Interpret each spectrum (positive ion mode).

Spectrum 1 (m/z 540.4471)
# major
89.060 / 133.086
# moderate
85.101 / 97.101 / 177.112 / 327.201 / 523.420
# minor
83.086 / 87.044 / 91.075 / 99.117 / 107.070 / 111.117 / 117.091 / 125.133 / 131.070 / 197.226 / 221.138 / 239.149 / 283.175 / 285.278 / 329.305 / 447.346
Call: By mass alone: 133.086 C6H13O3+, 97.101 C7H13+, 89.060 C4H9O2+, 85.101 C6H13+. Possible markers: 133.086 (polyethylene glycol unit), 89.060 (polyethylene glycol unit). Retention time: 679 s.

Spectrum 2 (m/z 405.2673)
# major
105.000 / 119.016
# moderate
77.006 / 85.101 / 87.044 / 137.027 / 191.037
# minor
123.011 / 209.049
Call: By mass alone: 87.044 C4H7O2+, 85.101 C6H13+. Retention time: 669 s.

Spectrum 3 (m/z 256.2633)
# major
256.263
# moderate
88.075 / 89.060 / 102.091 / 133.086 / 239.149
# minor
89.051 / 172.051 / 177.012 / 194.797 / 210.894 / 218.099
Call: By mass alone: 102.091 C5H12NO+, 88.075 C4H10NO+. Retention time: 671 s.

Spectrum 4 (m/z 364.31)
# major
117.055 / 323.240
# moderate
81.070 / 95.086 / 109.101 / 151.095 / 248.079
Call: By mass alone: 117.055 C5H9O3+, 95.086 C7H11+, 81.070 C6H9+. Retention time: 672 s.

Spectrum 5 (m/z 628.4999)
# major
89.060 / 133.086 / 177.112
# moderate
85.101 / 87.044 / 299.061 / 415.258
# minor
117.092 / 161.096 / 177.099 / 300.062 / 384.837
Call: By mass alone: 133.086 C6H13O3+, 89.060 C4H9O2+, 87.044 C4H7O2+, 85.101 C6H13+. Possible markers: 133.086 (polyethylene glycol unit), 89.060 (polyethylene glycol unit). Retention time: 678 s.

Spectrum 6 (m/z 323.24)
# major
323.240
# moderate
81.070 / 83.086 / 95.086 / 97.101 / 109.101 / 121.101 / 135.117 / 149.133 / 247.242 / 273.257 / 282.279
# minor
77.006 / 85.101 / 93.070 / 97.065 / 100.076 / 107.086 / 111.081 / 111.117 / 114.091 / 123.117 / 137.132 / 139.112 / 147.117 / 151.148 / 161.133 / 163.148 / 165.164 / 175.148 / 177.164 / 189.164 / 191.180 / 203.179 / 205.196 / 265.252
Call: By mass alone: 165.164 C12H21+, 163.148 C12H19+, 161.133 C12H17+, 151.148 C11H19+, 149.133 C11H17+, 147.117 C11H15+, 139.112 C9H15O+, 137.132 C10H17+, 135.117 C10H15+, 123.117 C9H15+, 121.101 C9H13+, 114.091 C6H12NO+, 111.117 C8H15+, 111.081 C7H11O+, 109.101 C8H13+, 107.086 C8H11+, 100.076 C5H10NO+, 97.101 C7H13+, 97.065 C6H9O+, 95.086 C7H11+, 93.070 C7H9+, 85.101 C6H13+, 83.086 C6H11+, 81.070 C6H9+. Retention time: 674 s.

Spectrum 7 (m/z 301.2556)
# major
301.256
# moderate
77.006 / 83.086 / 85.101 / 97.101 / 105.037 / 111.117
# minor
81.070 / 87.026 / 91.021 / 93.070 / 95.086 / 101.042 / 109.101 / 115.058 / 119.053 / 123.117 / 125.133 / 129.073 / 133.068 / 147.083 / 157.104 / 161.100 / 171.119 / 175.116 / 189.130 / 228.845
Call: By mass alone: 125.133 C9H17+, 111.117 C8H15+, 97.101 C7H13+, 95.086 C7H11+, 93.070 C7H9+, 85.101 C6H13+, 83.086 C6H11+, 81.070 C6H9+. Retention time: 667 s.

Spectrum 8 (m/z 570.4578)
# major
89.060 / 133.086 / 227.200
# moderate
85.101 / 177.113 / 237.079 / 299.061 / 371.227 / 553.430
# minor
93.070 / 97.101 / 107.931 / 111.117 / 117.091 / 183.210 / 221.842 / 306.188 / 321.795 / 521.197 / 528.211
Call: By mass alone: 133.086 C6H13O3+, 89.060 C4H9O2+, 85.101 C6H13+. Possible markers: 133.086 (polyethylene glycol unit), 89.060 (polyethylene glycol unit). Retention time: 665 s.

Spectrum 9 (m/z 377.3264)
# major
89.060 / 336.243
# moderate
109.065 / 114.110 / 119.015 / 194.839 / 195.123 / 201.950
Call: By mass alone: 109.065 C7H9O+, 89.060 C4H9O2+. Possible markers: 89.060 (polyethylene glycol unit). Retention time: 669 s.

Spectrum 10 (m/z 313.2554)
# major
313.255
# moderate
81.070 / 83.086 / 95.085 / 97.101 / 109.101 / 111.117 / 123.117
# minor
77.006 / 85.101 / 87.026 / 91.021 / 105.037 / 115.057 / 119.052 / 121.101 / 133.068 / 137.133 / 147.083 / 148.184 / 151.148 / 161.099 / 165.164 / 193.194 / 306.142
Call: By mass alone: 151.148 C11H19+, 137.133 C10H17+, 123.117 C9H15+, 111.117 C8H15+, 109.101 C8H13+, 97.101 C7H13+, 95.085 C7H11+, 85.101 C6H13+, 83.086 C6H11+, 81.070 C6H9+. Retention time: 671 s.

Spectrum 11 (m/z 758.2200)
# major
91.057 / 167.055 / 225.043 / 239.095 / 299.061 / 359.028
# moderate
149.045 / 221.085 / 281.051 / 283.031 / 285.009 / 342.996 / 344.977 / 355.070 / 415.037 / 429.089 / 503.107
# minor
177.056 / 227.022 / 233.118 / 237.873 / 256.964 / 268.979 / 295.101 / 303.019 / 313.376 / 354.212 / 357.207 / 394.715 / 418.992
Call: Likely siloxane background ion. Estimated probability 0.95. Retention time: 676 s.

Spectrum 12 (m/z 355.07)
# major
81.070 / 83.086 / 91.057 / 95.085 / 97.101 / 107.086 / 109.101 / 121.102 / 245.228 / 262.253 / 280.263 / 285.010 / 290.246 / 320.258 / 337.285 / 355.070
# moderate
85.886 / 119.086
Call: By mass alone: 121.102 C9H13+, 119.086 C9H11+, 109.101 C8H13+, 107.086 C8H11+, 97.101 C7H13+, 95.085 C7H11+, 83.086 C6H11+, 81.070 C6H9+. Retention time: 672 s.

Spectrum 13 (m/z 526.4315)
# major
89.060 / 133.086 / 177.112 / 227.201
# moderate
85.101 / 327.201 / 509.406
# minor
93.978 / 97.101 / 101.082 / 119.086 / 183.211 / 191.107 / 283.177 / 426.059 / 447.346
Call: By mass alone: 133.086 C6H13O3+, 89.060 C4H9O2+, 85.101 C6H13+. Possible markers: 133.086 (polyethylene glycol unit), 89.060 (polyethylene glycol unit). Retention time: 666 s.

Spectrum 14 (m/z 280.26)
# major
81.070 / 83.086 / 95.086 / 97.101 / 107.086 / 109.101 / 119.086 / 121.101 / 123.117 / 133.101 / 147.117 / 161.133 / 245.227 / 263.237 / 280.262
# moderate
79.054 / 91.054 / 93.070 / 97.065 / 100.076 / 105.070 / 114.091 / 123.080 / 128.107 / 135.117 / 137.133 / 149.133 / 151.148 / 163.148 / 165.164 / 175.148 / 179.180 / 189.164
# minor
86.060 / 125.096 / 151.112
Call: By mass alone: 79.054 C6H7+. Retention time: 673 s.

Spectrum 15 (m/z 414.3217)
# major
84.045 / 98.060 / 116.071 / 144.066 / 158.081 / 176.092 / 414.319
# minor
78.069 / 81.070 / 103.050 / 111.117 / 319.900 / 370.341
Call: By mass alone: 158.081 C7H12NO3+, 144.066 C6H10NO3+, 116.071 C5H10NO2+, 98.060 C5H8NO+, 84.045 C4H6NO+. Possible markers: 84.045 (glutamate or glutamine fragment). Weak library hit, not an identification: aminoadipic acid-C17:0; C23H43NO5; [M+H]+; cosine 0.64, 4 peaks. Retention time: 677 s.

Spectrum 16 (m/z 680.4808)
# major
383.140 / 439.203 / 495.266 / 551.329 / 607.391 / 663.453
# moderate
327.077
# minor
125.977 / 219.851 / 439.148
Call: Not annotated. Retention time: 667 s.

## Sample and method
Source given for the study: environmental samples
Acquired on: Q Exactive
Sample: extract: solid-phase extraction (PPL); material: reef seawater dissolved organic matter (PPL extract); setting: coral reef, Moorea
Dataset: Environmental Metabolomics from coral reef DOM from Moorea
